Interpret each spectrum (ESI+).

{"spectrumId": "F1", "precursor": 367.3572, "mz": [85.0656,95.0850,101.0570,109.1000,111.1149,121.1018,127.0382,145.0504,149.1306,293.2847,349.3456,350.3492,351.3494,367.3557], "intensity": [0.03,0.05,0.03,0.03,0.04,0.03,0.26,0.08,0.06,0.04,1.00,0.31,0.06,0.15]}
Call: Likely formula C24H46O2 ([M+H]+, ion C24H47O2+). RT = 13.5 min.
Assigned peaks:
  m/z 95.0850 C7H11+
  m/z 349.3456 C24H45O+ (loss of H2O)
  m/z 367.3557 C24H47O2+ (precursor)

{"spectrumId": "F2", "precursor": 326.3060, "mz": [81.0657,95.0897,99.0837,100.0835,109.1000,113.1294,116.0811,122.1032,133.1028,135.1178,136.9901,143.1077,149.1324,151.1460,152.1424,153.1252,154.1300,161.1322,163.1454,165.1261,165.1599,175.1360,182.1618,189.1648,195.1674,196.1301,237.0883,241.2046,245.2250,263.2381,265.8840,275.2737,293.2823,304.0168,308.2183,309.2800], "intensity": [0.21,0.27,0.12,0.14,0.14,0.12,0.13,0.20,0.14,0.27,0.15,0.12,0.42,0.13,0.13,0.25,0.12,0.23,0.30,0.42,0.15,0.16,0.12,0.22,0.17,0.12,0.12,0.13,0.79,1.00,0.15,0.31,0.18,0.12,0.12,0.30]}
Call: Composition C20H40NO2+; not identified further. RT = 13.5 min

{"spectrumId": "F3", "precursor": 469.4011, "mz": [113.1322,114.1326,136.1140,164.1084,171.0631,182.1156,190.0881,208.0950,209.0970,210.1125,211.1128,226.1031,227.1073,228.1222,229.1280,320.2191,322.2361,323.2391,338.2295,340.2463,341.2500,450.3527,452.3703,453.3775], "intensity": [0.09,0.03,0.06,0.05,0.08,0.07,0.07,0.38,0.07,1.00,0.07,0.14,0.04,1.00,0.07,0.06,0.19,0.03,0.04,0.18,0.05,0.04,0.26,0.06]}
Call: Likely formula C27H49NO4 ([M+NH4]+, ion C27H53N2O4+). RT = 13.5 min.
Assigned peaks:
  m/z 113.1322 C8H17+
  m/z 208.0950 C11H14NO3+
  m/z 210.1125 C11H16NO3+
  m/z 228.1222 C11H18NO4+
  m/z 340.2463 C19H34NO4+
  m/z 452.3703 C27H50NO4+ (loss of NH3)

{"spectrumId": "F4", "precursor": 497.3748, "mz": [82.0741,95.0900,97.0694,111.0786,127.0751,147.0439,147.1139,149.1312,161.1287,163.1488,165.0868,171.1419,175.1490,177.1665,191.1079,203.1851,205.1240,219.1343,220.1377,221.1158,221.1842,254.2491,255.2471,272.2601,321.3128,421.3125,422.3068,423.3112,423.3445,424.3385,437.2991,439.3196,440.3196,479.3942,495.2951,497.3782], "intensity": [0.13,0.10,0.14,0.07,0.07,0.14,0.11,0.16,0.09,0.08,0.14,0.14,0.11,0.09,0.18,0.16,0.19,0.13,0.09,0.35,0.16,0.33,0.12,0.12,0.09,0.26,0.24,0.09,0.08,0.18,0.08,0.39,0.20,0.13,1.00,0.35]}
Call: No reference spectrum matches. Formula: undetermined. Low-mass fragments fit 127.0751 C7H11O2+. RT = 13.5 min

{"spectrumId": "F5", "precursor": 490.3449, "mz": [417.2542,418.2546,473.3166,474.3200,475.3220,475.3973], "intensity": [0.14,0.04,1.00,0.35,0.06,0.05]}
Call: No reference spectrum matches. Tentative formulas, best first: C31H44N3O2+, score 0.72. If C31H44N3O2+: peaks explained: 473.3166 C31H41N2O2+, 417.2542 C27H33N2O2+. Mass differences fit NH3 to 473.3166. RT = 13.6 min

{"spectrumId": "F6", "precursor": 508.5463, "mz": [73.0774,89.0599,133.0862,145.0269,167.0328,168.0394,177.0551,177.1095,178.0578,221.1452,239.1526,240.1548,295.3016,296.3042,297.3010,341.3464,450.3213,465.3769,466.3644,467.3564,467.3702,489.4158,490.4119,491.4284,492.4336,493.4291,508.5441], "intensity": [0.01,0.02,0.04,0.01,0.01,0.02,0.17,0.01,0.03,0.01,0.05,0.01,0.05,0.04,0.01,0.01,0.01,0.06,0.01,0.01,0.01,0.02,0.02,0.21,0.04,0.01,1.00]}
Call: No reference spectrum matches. Formula: undetermined. Low-mass fragments fit 168.0394 C6H6N3O3+, 133.0862 C6H13O3+, 89.0599 C4H9O2+. Commonly read as 133.0862 (polyethylene glycol unit), though other structures fit. RT = 13.6 min

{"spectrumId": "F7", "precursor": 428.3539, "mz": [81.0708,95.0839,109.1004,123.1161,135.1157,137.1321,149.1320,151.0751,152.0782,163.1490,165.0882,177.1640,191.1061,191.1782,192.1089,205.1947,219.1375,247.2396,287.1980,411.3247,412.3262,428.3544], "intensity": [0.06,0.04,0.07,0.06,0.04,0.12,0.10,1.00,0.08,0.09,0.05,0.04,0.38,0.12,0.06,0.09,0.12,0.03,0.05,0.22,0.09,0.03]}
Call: [M+NH4]+ of C28H42O2; probably gamma-Tocotrienol, CC(C)=CCCC(C)=CCCC(C)=CCCC1(C)CCc2cc(O)c(C)c(C)c2O1 or a near isomer. Class: Prenol lipids. RT = 13.7 min.
Candidates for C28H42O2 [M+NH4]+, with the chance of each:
  gamma-Tocotrienol, CC(C)=CCCC(C)=CCCC(C)=CCCC1(C)CCc2cc(O)c(C)c(C)c2O1 18%
  beta-Tocotrienol, CC(C)=CCCC(C)=CCCC(C)=CCCC1(C)CCc2c(C)c(O)cc(C)c2O1 18%
  CC(C)=CCCC(C)=CCCC(C)=CCCC1(C)CCc2c(cc(C)c(O)c2C)O1 4%
  COc1ccc2c(c1C)CCC(C)(CCC=C(C)CCC=C(C)CCC=C(C)C)O2 3%
  none of these 57%
Assigned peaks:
  m/z 109.1004 C8H13+
  m/z 137.1321 C10H17+
  m/z 151.0751 C9H11O2+
  m/z 177.1640 C13H21+
  m/z 191.1061 C12H15O2+
  m/z 191.1782 C14H23+
  m/z 205.1947 C15H25+
  m/z 219.1375 C14H19O2+
  m/z 287.1980 C19H27O2+
  m/z 411.3247 C28H43O2+ (loss of NH3)
  m/z 428.3544 C28H46NO2+ (precursor)

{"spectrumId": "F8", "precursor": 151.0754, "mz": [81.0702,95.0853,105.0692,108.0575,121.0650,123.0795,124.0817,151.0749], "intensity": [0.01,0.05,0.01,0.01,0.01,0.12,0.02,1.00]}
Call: Likely formula C9H10O2 ([M+H]+, ion C9H11O2+). RT = 13.7 min.
Candidates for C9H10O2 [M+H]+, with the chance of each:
  2-Ethyl-4-(2-furanyl)-2-propenal, CCC(C=O)=Cc1ccco1 12%
  2-methyl-3-(3-methylfuran-2-yl)prop-2-enal, CC(C=O)=Cc1occc1C 6%
  none of these 82%
Assigned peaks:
  m/z 81.0702 C6H9+ (loss of C3H2O2)
  m/z 95.0853 C7H11+ (loss of C2O2)
  m/z 105.0692 C8H9+ (loss of CH2O2)
  m/z 121.0650 C8H9O+ (loss of CH2O)
  m/z 123.0795 C8H11O+ (loss of CO)
  m/z 151.0749 C9H11O2+ (precursor)

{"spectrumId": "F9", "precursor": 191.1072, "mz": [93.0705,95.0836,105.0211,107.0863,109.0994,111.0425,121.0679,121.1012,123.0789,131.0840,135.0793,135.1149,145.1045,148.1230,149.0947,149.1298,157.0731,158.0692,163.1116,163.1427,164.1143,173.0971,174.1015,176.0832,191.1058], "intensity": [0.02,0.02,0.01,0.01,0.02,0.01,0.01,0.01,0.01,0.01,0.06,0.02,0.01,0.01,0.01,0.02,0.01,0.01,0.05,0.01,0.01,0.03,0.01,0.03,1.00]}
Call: Composition C12H15O2+; not identified further. A better scan would help confirm this. RT = 13.7 min

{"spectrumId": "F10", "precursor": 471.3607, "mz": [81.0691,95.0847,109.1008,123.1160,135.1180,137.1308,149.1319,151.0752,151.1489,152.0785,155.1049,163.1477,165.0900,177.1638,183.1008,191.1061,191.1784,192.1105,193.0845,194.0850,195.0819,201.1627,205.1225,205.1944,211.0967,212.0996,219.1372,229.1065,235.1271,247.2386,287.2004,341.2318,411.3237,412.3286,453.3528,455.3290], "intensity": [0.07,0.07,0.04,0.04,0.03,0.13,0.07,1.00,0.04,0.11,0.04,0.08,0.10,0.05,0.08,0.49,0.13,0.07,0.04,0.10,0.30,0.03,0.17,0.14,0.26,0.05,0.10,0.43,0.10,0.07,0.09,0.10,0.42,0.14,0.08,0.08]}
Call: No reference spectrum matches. Formula: undetermined. Low-mass fragments fit 163.1477 C12H19+, 95.0847 C7H11+, 81.0691 C6H9+. RT = 13.7 min

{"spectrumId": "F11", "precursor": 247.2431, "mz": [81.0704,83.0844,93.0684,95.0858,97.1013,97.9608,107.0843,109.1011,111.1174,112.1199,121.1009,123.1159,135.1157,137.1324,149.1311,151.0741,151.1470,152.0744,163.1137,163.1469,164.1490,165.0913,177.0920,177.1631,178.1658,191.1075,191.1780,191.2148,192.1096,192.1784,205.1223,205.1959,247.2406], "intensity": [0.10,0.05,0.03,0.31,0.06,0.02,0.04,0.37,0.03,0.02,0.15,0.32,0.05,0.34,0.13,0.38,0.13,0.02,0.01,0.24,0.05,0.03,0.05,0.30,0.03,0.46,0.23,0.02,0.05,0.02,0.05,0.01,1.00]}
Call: Best ion formula, uncertain: C18H31+. RT = 13.8 min.
Assigned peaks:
  m/z 81.0704 C6H9+
  m/z 83.0844 C6H11+
  m/z 95.0858 C7H11+
  m/z 97.1013 C7H13+
  m/z 107.0843 C8H11+
  m/z 109.1011 C8H13+
  m/z 111.1174 C8H15+
  m/z 137.1324 C10H17+
  m/z 151.1470 C11H19+ (loss of C7H12)
  m/z 163.1469 C12H19+ (loss of C6H12)
  m/z 177.1631 C13H21+ (loss of C5H10)
  m/z 191.1780 C14H23+ (loss of C4H8)
  m/z 247.2406 C18H31+ (precursor)

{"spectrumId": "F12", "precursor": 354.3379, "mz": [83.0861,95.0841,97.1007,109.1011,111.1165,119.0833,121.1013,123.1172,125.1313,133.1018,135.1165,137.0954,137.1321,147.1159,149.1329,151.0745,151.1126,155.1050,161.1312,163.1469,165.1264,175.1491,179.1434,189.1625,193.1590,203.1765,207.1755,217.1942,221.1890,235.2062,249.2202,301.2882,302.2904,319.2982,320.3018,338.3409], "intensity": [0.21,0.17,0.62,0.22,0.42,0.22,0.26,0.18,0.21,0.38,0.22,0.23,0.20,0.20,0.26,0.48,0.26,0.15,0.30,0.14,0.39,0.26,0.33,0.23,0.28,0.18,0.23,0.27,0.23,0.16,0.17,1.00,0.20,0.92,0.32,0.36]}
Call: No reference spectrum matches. Tentative formulas, best first: C22H44NO2+, score 0.78. Top candidate: [M+H]+ of C22H43NO2. If C22H44NO2+: fragments: 319.2982 C22H39O+, 301.2882 C22H37+, 193.1590 C13H21O+, 189.1625 C14H21+, 179.1434 C12H19O+, 165.1264 C11H17O+, 163.1469 C12H19+, 161.1312 C12H17+, 147.1159 C11H15+, 137.1321 C10H17+, 137.0954 C9H13O+, 125.1313 C9H17+, 111.1165 C8H15+, 109.1011 C8H13+, 97.1007 C7H13+, 83.0861 C6H11+. Mass differences fit H2O + NH3 to 319.2982. RT = 13.8 min

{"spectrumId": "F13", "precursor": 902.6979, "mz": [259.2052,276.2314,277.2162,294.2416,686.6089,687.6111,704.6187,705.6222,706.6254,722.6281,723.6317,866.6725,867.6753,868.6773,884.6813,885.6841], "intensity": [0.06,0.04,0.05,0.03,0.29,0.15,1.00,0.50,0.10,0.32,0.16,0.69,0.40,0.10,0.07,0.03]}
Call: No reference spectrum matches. Formula: undetermined. Mass differences fit 2 H2O to 866.6725, C6H12O6 to 722.6281. RT = 13.8 min

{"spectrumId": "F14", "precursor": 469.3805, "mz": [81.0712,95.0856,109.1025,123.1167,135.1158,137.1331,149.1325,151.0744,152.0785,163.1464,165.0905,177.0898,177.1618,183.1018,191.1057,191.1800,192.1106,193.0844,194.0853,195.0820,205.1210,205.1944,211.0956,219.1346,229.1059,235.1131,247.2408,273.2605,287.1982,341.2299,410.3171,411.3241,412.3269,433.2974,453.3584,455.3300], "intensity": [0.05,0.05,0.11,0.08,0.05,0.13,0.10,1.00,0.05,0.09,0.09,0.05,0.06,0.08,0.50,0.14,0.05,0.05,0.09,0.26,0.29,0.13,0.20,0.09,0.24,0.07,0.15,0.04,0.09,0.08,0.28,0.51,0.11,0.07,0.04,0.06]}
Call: Best ion formula, uncertain: C30H49N2O2+. This ion alone may not settle the call. RT = 13.8 min.
Assigned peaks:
  m/z 95.0856 C7H11+
  m/z 151.0744 C9H11O2+
  m/z 165.0905 C10H13O2+
  m/z 177.0898 C11H13O2+
  m/z 191.1057 C12H15O2+
  m/z 205.1210 C13H17O2+
  m/z 205.1944 C15H25+
  m/z 247.2408 C18H31+
  m/z 287.1982 C19H27O2+
  m/z 410.3171 C28H42O2+•
  m/z 411.3241 C28H43O2+ (loss of C2H6N2)

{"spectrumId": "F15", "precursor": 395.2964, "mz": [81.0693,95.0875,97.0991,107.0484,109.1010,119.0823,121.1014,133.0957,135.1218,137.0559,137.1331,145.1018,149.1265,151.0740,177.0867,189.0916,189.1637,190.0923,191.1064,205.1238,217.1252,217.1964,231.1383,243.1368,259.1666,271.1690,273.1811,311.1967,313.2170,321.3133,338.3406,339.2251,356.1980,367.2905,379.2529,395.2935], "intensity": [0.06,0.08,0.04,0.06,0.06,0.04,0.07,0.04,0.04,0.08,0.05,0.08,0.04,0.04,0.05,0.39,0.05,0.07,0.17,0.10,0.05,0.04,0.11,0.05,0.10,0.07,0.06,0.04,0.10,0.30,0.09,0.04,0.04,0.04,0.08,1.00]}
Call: Best ion formula, uncertain: C27H39O2+. RT = 13.8 min

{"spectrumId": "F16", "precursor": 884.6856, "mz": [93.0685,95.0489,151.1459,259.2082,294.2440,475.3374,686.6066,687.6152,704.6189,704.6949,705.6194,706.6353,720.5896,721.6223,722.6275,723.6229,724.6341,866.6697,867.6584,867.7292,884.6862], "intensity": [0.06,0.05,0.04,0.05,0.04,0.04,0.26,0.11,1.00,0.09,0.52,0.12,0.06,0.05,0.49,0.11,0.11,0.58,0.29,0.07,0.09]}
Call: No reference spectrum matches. Formula: undetermined. Mass differences fit H2O to 866.6697, C6H10O5 to 722.6275, C6H12O6 to 704.6189. RT = 13.8 min

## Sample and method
Species: Euphorbia hirta
Instrument: Maxis II q-TOF
Preparation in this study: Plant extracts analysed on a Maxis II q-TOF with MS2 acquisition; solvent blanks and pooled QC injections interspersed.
This injection: material: stem
Data set: Various plant parts
